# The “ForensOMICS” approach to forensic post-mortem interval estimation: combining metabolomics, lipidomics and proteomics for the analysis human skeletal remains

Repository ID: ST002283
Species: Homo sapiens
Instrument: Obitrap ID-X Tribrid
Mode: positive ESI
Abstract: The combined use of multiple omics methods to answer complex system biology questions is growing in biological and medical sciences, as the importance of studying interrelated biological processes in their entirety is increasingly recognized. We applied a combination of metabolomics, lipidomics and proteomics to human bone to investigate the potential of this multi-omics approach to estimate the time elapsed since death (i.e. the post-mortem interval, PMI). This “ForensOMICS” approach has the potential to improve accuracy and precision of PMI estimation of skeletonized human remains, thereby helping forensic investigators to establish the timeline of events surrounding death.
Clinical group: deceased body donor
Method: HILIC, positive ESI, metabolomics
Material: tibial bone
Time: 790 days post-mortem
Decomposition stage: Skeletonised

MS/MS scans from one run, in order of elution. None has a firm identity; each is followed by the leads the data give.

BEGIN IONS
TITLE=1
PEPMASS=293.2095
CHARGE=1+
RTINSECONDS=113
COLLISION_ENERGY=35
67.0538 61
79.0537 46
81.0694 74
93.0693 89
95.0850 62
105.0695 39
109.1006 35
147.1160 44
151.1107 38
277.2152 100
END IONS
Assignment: Ion formula C18H29O3+; adduct and structure open. Confidence 0.99. The spectrum may be mixed.
Fragment ions: 151.1107 = C10H15O+ (loss of C8H14O2) | 147.1160 = C11H15+ (loss of C7H14O3) | 109.1006 = C8H13+ (loss of C10H16O3) | 105.0695 = C8H9+ (loss of C10H20O3) | 95.0850 = C7H11+ (loss of C11H18O3) | 93.0693 = C7H9+ | 81.0694 = C6H9+ | 79.0537 = C6H7+ | 67.0538 = C5H7+

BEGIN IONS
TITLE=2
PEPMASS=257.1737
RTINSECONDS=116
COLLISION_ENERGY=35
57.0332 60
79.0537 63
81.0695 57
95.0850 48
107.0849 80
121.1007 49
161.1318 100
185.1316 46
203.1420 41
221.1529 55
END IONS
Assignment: Ion C14H25O4+, likely [M+H]+ of C14H24O4; structure open. Confidence 0.82.
Fragment ions: 221.1529 = C14H21O2+ (loss of 2 H2O) | 203.1420 = C14H19O+ (loss of 3 H2O) | 185.1316 = C14H17+ (loss of H8O4) | 161.1318 = C12H17+ (loss of C2H8O4) | 121.1007 = C9H13+ (loss of C5H12O4) | 107.0849 = C8H11+ (loss of C6H14O4) | 95.0850 = C7H11+ (loss of C7H14O4) | 81.0695 = C6H9+ (loss of C8H16O4) | 79.0537 = C6H7+ (loss of C8H18O4) | 57.0332 = C3H5O+

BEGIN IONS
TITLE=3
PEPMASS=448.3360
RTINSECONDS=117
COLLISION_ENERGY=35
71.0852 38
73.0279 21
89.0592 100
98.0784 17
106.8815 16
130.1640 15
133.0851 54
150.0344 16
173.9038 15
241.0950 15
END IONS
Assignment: Formula: undetermined. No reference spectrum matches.

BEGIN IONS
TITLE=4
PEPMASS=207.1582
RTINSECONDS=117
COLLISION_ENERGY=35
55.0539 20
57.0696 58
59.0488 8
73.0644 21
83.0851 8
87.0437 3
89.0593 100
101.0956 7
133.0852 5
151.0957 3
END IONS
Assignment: Likely Triethylene glycol monobutyl ether, CCCCOCCOCCOCCO (C10H22O4, [M+H]+). Confidence 0.89.
Ranked candidates for C10H22O4 [M+H]+: Triethylene glycol monobutyl ether, CCCCOCCOCCOCCO: 89% | none of these: 11%
Fragment ions: 133.0852 = C6H13O3+ (piece *CCOCCOCCO) | 101.0956 = C6H13O+ (piece *CCOCCCC) | 89.0593 = C4H9O2+ (piece *CCOCCO) | 83.0851 = C6H11+ (loss of C4H12O4) | 73.0644 = C4H9O+ (piece *OCCCC) | 59.0488 = C3H7O+ (loss of C7H16O3) | 57.0696 = C4H9+ (piece *CCCC) | 55.0539 = C4H7+ (loss of C6H16O4)

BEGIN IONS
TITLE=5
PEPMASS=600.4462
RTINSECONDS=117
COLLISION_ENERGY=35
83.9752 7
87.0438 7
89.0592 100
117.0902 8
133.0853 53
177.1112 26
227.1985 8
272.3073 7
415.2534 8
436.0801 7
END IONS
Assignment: Tentative formulas, best first: C33H62NO8+ (score 0.29, explains 76%). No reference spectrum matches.

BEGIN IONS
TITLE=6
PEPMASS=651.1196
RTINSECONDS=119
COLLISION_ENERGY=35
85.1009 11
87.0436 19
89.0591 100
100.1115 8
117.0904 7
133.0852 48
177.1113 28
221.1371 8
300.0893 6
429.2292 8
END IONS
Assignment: Formula: undetermined. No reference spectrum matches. The spectrum may be mixed.

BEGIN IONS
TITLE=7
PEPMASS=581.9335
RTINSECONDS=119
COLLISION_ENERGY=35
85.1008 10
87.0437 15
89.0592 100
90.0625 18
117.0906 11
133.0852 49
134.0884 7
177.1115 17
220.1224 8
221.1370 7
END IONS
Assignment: Formula: undetermined. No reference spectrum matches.

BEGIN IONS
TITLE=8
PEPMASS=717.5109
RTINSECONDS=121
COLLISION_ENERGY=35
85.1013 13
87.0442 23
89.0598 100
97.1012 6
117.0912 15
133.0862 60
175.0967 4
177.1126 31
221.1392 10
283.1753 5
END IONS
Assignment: Formula: undetermined. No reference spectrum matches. The spectrum may be mixed.
